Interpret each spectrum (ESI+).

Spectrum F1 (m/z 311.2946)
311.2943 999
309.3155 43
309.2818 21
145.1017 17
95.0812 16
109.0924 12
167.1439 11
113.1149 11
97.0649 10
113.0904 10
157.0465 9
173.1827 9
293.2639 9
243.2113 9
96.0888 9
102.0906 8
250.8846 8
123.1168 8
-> Composition C20H39O2+; not identified further. This scan alone may not settle the call. Eluted at 8.1 min.

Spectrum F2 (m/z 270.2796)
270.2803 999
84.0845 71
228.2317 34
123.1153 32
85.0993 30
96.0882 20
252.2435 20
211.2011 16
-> Ion formula probably C17H36NO+. Eluted at 8.1 min.

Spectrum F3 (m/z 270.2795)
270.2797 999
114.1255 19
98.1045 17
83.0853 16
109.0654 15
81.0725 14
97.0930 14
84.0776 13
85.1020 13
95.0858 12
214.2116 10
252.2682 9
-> Ion formula probably C17H36NO+. Eluted at 8.1 min.

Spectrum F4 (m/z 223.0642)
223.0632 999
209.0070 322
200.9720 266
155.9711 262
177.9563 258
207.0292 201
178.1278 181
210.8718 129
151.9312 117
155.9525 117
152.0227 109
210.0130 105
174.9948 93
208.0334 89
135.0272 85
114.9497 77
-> Reads as siloxane background ion. This scan alone may not settle the call. (p = 0.93). Eluted at 8.1 min.

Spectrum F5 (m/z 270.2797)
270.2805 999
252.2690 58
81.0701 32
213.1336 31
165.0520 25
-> C17H36NO+; most likely C17H35NO as [M+H]+. No structure assigned. (p = 0.73). Eluted at 8.1 min.
Assigned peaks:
81.0701 = C6H9+ (C11H27NO lost)
252.2690 = C17H34N+ (H2O lost)
270.2805 = precursor

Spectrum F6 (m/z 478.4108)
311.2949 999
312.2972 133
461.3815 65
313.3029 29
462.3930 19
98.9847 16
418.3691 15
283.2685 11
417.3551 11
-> Composition C26H56NO6+; not identified further. Some main peaks are unassigned, so the spectrum may be mixed. Eluted at 8.1 min.

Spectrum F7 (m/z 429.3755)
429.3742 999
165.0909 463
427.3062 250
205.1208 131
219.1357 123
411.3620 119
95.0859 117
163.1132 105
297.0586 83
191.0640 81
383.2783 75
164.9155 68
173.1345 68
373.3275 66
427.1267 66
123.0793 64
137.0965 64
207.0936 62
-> Small ions: 137.0965 C9H13O+, 95.0859 C7H11+. No formula scored well. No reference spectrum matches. Eluted at 8.2 min.

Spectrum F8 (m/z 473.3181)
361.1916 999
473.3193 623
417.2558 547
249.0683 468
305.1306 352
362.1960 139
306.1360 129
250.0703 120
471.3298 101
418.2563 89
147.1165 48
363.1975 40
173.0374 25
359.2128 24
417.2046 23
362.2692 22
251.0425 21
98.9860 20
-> C29H46O3P+; most likely C29H45O3P as [M+H]+. No structure assigned. Eluted at 8.3 min.

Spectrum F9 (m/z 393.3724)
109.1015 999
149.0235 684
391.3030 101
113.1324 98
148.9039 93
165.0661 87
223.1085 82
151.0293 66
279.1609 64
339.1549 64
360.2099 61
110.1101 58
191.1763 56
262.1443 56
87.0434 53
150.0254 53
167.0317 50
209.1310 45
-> Ion formula probably C26H49O2+. This scan alone may not settle the call. (p = 0.83). Eluted at 8.3 min.
Assigned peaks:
87.0434 = C4H7O2+
109.1015 = C8H13+
113.1324 = C8H17+

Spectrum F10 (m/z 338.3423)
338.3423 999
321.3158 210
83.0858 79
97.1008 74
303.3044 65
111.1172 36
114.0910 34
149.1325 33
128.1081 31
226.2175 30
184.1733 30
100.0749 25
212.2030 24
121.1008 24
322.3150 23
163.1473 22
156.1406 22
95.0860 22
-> A weak lead: FA 22:1 amide, C22H43NO, [M+H]+. (p = 0.50). Eluted at 8.3 min.
Assigned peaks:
83.0858 = C6H11+
95.0860 = C7H11+
97.1008 = C7H13+
100.0749 = C5H10NO+
111.1172 = C8H15+
114.0910 = C6H12NO+
121.1008 = C9H13+
128.1081 = C7H14NO+
149.1325 = C11H17+ (C11H27NO lost)
226.2175 = C14H28NO+ (C8H16 lost)
303.3044 = C22H39+ (H2O + NH3 lost)
321.3158 = C22H41O+ (NH3 lost)
338.3423 = precursor

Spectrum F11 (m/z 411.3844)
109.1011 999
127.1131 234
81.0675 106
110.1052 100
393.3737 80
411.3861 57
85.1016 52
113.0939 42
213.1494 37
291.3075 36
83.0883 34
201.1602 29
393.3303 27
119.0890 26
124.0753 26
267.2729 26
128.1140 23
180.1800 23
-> C26H51O3+; most likely C26H50O3 as [M+H]+. No structure assigned. This scan alone may not settle the call. (p = 0.76). Eluted at 8.3 min.
Assigned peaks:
85.1016 = C6H13+
109.1011 = C8H13+
393.3737 = C26H49O2+ (H2O lost)
411.3861 = precursor
Possible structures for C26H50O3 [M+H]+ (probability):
4-(oxolan-2-yl)butan-2-yl octadecanoate, CCCCCCCCCCCCCCCCCC(=O)OC(C)CCC1CCCO1 (0.13)
octyl (Z,12R)-12-hydroxyoctadec-9-enoate, CCCCCCCCOC(=O)CCCCCCCC=CCC(O)CCCCCC (0.03)
not listed (0.84)

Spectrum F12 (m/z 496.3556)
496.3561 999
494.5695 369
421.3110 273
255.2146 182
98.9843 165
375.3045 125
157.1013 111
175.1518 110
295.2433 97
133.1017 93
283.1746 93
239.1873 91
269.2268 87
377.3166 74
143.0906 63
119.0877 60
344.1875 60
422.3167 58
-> Small ions: 157.1013 C12H13+, 133.1017 C10H13+. No formula scored well. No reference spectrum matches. Eluted at 8.3 min.

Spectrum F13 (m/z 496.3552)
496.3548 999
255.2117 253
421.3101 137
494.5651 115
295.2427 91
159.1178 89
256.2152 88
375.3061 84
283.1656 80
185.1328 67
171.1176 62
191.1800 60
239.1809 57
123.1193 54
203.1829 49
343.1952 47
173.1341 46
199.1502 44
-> Small ions: 171.1176 C13H15+. No formula scored well. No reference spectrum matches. Eluted at 8.4 min.

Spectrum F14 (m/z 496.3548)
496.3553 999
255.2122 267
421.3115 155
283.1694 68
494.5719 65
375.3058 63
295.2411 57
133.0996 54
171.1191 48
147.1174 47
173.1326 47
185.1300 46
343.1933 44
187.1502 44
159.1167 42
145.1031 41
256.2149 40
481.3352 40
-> Small ions: 173.1326 C13H17+, 159.1167 C12H15+, 147.1174 C11H15+. No formula scored well. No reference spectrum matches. Eluted at 8.4 min.

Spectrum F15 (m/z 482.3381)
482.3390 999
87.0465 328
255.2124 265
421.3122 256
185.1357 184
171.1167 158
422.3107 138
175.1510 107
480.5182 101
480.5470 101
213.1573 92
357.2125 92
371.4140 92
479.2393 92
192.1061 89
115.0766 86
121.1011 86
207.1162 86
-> Small ions: 171.1167 C13H15+, 121.1011 C9H13+. No formula scored well. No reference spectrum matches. Eluted at 8.4 min.

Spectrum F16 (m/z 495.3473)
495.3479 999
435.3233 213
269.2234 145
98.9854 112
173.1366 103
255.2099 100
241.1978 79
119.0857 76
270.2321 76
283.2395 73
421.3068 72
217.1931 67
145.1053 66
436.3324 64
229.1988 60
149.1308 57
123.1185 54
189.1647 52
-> Ion formula probably C32H47O4+. Eluted at 8.4 min.

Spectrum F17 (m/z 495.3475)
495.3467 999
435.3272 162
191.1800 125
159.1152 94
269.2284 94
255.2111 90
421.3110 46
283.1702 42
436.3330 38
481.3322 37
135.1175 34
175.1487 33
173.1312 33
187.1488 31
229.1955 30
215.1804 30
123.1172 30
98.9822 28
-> Ion formula probably C32H47O4+. (p = 0.79). Eluted at 8.4 min.
Assigned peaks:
123.1172 = C9H15+
135.1175 = C10H15+
175.1487 = C13H19+
187.1488 = C14H19+
191.1800 = C14H23+
215.1804 = C16H23+
229.1955 = C17H25+
255.2111 = C19H27+
283.1702 = C19H23O2+
421.3110 = C29H41O2+ (C3H6O2 lost)
435.3272 = C30H43O2+ (C2H4O2 lost)
481.3322 = C31H45O4+ (CH2 lost)
495.3467 = precursor

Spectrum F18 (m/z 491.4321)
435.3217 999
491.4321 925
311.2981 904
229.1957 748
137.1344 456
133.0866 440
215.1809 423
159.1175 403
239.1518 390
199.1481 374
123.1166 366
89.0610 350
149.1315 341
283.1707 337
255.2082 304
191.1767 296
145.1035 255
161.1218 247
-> Composition C28H59O6+; not identified further. This scan alone may not settle the call. Eluted at 8.5 min.

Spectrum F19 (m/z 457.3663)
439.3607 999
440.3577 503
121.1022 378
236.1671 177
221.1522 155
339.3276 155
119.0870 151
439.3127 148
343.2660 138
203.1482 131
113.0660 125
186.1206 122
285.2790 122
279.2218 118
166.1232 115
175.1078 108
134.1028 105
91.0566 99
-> Ion formula probably C30H49O3+. This scan alone may not settle the call. Eluted at 8.5 min.

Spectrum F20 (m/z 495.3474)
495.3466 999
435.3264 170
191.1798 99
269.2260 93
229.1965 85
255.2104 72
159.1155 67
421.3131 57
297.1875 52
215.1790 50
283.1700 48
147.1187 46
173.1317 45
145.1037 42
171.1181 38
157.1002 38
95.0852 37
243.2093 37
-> Composition C32H47O4+; not identified further. Eluted at 8.5 min.

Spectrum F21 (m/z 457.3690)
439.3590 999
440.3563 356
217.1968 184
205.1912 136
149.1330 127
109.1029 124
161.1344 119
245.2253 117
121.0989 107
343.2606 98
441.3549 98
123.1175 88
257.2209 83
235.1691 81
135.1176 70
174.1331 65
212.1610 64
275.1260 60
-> Composition C30H49O3+; not identified further. Eluted at 8.5 min.

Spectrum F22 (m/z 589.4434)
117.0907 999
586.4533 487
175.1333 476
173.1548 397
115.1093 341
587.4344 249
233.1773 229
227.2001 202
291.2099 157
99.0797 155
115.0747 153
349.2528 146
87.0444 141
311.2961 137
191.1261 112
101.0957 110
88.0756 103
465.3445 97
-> Small ions: 117.0907 C6H13O2+, 88.0756 C4H10NO+, 87.0444 C4H7O2+. No formula scored well. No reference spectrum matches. Eluted at 8.6 min.

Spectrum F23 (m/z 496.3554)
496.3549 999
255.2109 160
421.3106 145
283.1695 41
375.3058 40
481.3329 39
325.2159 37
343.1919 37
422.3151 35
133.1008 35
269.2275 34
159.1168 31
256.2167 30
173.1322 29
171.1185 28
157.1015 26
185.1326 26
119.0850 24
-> Small ions: 173.1322 C13H17+, 159.1168 C12H15+, 157.1015 C12H13+, 133.1008 C10H13+. Formula candidates: C28H51NO4P+ (score 0.17, explains 83%). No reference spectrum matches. Eluted at 8.6 min.

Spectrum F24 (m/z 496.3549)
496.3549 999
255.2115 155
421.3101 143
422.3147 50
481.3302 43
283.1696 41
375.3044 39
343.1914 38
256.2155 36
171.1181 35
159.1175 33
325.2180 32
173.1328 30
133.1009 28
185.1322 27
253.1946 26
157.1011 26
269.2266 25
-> Small ions: 173.1328 C13H17+, 159.1175 C12H15+, 157.1011 C12H13+, 133.1009 C10H13+. No formula scored well. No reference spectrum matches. Eluted at 8.6 min.

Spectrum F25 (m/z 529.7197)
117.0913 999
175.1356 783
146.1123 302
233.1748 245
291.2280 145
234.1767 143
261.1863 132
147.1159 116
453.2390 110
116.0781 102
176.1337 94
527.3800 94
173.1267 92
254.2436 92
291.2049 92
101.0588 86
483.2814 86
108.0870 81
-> Small ions: 117.0913 C6H13O2+. No formula scored well. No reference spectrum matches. Eluted at 8.6 min.

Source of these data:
Source: Homo sapiens
Acquired on: maXis impact HD
This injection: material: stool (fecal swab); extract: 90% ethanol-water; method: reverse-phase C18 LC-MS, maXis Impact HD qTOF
Study: American Gut Phase 1 - Metabolomics
